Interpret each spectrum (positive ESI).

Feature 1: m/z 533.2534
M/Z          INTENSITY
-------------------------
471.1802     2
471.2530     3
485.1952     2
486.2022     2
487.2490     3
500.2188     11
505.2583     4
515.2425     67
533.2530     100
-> C33H33N4O3+; most likely C33H32N4O3 as [M+H]+. No structure assigned. Class: Tetrapyrroles and derivatives. RT = 11.4 min.
Assigned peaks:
- 487.2490 C32H31N4O+ (CH2O2 lost)
- 500.2188 C32H28N4O2+•
- 505.2583 C32H33N4O2+ (CO lost)
- 515.2425 C33H31N4O2+ (H2O lost)
- 533.2530 C33H33N4O3+ precursor

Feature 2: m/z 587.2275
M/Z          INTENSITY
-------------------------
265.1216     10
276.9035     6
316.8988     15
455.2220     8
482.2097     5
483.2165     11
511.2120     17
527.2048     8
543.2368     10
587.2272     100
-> Best ion formula, uncertain: C35H31N4O5+. This scan alone may not settle the call. RT = 11.4 min.
Assigned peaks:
- 265.1216 C18H17O2+
- 482.2097 C34H28NO2+ (CH3N3O3 lost)
- 511.2120 C33H27N4O2+ (C2H4O3 lost)
- 527.2048 C33H27N4O3+ (C2H4O2 lost)
- 543.2368 C34H31N4O3+ (CO2 lost)
- 587.2272 C35H31N4O5+ precursor
Structure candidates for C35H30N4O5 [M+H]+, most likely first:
- C=CC1=C(C)c2cc3[nH]c(c(C=CC(=O)O)c3C)c3c4nc(cc5[nH]c(cc1n2)c(C)c5C=C)C(C)=C4C(=O)C3C(=O)OC, p=0.27
- other, p=0.73

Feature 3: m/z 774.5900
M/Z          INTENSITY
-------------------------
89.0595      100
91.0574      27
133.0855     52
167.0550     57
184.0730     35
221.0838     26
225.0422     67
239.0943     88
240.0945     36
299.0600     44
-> Low-mass fragments fit 89.0595 C4H9O2+. Often a marker: 89.0595 (polyethylene glycol unit); isomers are possible. RT = 11.5 min
